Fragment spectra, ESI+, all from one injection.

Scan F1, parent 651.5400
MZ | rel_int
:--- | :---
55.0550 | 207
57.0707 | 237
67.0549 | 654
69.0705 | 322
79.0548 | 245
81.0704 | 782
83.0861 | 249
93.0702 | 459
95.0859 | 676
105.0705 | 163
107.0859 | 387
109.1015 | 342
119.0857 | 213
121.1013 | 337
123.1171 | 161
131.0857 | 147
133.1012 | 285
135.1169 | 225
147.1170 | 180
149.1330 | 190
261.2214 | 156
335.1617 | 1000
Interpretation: Tentative composition C39H72NO6+. Likely class: Glycerolipids. What was isolated is the M+1 isotope of that ion. Eluted at 8.8 min.

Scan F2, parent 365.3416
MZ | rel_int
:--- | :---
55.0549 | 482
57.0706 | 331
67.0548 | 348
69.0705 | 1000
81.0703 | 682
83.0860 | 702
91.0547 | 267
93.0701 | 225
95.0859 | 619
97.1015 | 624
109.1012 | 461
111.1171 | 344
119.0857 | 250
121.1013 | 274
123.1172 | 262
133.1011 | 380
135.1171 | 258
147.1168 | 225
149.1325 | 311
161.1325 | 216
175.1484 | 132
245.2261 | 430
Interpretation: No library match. No confident formula. By mass alone: 161.1325 C12H17+, 149.1325 C11H17+, 147.1168 C11H15+, 135.1171 C10H15+, 133.1011 C10H13+, 123.1172 C9H15+, 119.0857 C9H11+, 111.1171 C8H15+, 109.1012 C8H13+, 97.1015 C7H13+, 95.0859 C7H11+, 93.0701 C7H9+, 91.0547 C7H7+, 83.0860 C6H11+, 81.0703 C6H9+, 69.0705 C5H9+, 67.0548 C5H7+, 57.0706 C4H9+, 55.0549 C4H7+. Eluted at 9.1 min.

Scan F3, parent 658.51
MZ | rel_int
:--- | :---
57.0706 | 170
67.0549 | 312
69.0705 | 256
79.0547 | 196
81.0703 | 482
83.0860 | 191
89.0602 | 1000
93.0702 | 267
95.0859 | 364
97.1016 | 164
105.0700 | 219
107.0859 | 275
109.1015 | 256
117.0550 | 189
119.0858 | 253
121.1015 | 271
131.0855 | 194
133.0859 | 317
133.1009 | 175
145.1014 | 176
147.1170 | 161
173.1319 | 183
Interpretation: Tentative composition C41H69O6+. Eluted at 9.1 min.

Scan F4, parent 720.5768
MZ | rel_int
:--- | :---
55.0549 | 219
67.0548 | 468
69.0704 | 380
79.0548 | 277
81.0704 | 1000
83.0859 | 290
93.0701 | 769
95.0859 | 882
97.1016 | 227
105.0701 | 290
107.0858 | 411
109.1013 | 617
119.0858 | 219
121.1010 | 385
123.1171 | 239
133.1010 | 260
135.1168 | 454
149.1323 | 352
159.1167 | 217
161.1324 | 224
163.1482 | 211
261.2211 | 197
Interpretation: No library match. No confident formula. By mass alone: 163.1482 C12H19+, 161.1324 C12H17+, 159.1167 C12H15+, 149.1323 C11H17+, 135.1168 C10H15+, 133.1010 C10H13+, 123.1171 C9H15+, 119.0858 C9H11+, 109.1013 C8H13+, 107.0858 C8H11+, 105.0701 C8H9+, 97.1016 C7H13+, 95.0859 C7H11+, 93.0701 C7H9+, 83.0859 C6H11+, 81.0704 C6H9+, 79.0548 C6H7+, 69.0704 C5H9+, 67.0548 C5H7+, 55.0549 C4H7+. Eluted at 9.1 min.

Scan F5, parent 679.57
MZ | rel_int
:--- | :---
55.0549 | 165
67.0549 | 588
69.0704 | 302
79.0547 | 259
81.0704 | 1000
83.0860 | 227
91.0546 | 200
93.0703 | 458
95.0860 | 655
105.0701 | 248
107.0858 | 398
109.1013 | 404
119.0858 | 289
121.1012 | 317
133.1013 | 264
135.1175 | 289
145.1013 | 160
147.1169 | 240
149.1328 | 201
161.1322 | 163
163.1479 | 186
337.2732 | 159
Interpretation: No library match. No confident formula. By mass alone: 163.1479 C12H19+, 161.1322 C12H17+, 149.1328 C11H17+, 147.1169 C11H15+, 145.1013 C11H13+, 135.1175 C10H15+, 133.1013 C10H13+, 119.0858 C9H11+, 109.1013 C8H13+, 107.0858 C8H11+, 105.0701 C8H9+, 95.0860 C7H11+, 93.0703 C7H9+, 91.0546 C7H7+, 83.0860 C6H11+, 81.0704 C6H9+, 79.0547 C6H7+, 69.0704 C5H9+, 67.0549 C5H7+, 55.0549 C4H7+. Eluted at 8.8 min.

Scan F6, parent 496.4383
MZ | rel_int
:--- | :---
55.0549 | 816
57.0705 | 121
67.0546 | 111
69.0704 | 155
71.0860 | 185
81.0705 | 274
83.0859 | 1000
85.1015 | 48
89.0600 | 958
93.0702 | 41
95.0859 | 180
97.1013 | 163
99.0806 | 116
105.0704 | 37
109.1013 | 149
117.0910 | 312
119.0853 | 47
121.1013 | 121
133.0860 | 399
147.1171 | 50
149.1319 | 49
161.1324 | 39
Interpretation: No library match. No confident formula. By mass alone: 133.0860 C6H13O3+, 117.0910 C6H13O2+, 109.1013 C8H13+, 99.0806 C6H11O+, 97.1013 C7H13+, 95.0859 C7H11+, 89.0600 C4H9O2+, 83.0859 C6H11+, 81.0705 C6H9+, 71.0860 C5H11+, 69.0704 C5H9+, 67.0546 C5H7+, 57.0705 C4H9+, 55.0549 C4H7+. Eluted at 9.1 min.

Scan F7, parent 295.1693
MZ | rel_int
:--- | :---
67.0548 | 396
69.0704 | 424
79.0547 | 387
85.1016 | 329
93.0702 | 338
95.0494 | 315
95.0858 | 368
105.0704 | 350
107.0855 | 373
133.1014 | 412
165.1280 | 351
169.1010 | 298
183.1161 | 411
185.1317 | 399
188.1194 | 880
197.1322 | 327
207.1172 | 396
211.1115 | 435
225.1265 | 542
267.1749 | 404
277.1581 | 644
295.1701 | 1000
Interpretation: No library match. No confident formula. By mass alone: 169.1010 C13H13+, 165.1280 C11H17O+, 133.1014 C10H13+, 107.0855 C8H11+, 105.0704 C8H9+, 95.0858 C7H11+, 95.0494 C6H7O+, 93.0702 C7H9+, 85.1016 C6H13+, 79.0547 C6H7+, 69.0704 C5H9+, 67.0548 C5H7+. Eluted at 9.3 min.

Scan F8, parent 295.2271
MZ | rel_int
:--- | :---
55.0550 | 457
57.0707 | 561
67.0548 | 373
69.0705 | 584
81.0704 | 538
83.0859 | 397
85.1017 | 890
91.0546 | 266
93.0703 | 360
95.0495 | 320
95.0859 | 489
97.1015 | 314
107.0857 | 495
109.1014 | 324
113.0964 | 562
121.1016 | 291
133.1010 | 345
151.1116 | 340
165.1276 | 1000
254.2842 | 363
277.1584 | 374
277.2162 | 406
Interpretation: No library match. No confident formula. By mass alone: 165.1276 C11H17O+, 133.1010 C10H13+, 113.0964 C7H13O+, 109.1014 C8H13+, 107.0857 C8H11+, 97.1015 C7H13+, 95.0859 C7H11+, 95.0495 C6H7O+, 93.0703 C7H9+, 91.0546 C7H7+, 85.1017 C6H13+, 83.0859 C6H11+, 81.0704 C6H9+, 69.0705 C5H9+, 67.0548 C5H7+, 57.0707 C4H9+, 55.0550 C4H7+. Eluted at 9.2 min.

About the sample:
Source: Euphorbiaceae
Mass spectrometer: Q-Exactive Plus
Preparation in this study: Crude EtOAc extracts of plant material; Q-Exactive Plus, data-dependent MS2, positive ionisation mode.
Extract: ethyl acetate
Method: Q-Exactive Plus, ddMS2, positive mode
Setting: New Caledonia
Material: plant crude extract
Title: New Caledonian Euphorbiaceae part1
